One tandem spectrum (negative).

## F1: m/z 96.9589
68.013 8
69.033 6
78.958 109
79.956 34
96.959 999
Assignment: Reads as inorganic or metal-containing ion. Estimated probability 0.80.

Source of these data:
Study organism: Rattus norvegicus
Mass spectrometer: Thermo Q Exactive HF-X Orbitrap
Method: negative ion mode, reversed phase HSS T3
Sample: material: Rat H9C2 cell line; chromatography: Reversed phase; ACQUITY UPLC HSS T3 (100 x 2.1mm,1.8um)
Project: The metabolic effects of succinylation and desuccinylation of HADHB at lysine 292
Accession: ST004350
